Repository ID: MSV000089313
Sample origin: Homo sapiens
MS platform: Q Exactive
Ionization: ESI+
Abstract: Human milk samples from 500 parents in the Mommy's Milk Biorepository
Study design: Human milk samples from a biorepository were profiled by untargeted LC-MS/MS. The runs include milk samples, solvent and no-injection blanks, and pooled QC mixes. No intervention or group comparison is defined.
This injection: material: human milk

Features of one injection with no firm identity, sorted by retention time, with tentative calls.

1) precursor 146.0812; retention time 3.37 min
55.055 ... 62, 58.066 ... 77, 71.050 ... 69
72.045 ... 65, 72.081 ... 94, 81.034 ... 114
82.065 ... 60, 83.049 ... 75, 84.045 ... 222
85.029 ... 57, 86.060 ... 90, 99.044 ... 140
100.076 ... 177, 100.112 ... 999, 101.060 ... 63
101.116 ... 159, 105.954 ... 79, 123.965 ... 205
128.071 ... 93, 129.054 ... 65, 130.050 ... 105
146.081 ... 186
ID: Composition C6H12NO3+; not identified further. Some main peaks are unassigned, so the spectrum may be mixed.

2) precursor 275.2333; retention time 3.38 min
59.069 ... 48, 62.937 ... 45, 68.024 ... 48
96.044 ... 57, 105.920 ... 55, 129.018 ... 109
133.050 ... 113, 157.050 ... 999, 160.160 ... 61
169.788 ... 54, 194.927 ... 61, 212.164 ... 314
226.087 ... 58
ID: Ion formula probably C14H31N2O3+. This ion alone may not settle the call. Some main peaks are unassigned, so the spectrum may be mixed.

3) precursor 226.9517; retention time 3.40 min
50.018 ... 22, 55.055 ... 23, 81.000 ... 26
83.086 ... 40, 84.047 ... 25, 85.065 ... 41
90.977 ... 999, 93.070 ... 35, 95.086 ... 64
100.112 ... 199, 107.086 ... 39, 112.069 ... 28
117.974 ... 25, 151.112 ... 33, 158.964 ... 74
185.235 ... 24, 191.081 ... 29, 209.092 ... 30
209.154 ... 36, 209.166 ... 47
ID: Probably not a sample metabolite as such: salt cluster ion, C3H3O6Na4+. Estimated probability 0.97.
